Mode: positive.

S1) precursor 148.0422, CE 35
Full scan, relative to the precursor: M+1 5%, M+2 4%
51.0516;261 | 56.0501;324 [C3H6N+ (loss of C2H4O2S)] | 62.0054;279 [CH4NS+ (loss of C4H6O2)] | 102.0550;337 [C4H8NO2+ (loss of CH2S)] | 104.0532;999 [C4H10NS+ (loss of CO2)] | 122.0318;398 | 133.0320;294
Result: Tentative composition C5H10NO2S+. Eluted at 127 s.
Candidates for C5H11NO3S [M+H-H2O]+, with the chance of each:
- 11% 2-(hydroxyamino)-4-methylsulfanylbutanoic acid, CSCCC(NO)C(=O)O
- 89% other

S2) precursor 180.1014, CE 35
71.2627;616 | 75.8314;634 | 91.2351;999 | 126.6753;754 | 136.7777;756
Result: Composition C10H14NO2+; not identified further. This scan alone may not settle the call. Much of the strong signal is not assigned to this ion. The spectrum may be mixed. Eluted at 124 s.

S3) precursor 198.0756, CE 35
81.0698;231 [C6H9+] | 131.1550;216 | 152.0704;999 [C8H10NO2+ (loss of CH2O2)] | 163.1490;222 | 180.0660;491 [C9H10NO3+ (loss of H2O)]
Result: C9H12NO4+; most likely C9H11NO4 as [M+H]+. No structure assigned. The spectrum may be mixed. Eluted at 127 s.
Candidates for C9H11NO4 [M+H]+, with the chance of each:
- 35% Cc1cc(O)cc(=O)n1C(C)C(=O)O
- 65% other

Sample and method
Organism: Mus musculus
Acquired on: Thermo Q Exactive Orbitrap
Sample metadata: material: placenta; method: HILIC, polarity switching, 13C-glucose tracing; genotype: wild type; chromatography: HILIC; SeQuant ZIC-HILIC (150 x 2.1mm,5um)
Data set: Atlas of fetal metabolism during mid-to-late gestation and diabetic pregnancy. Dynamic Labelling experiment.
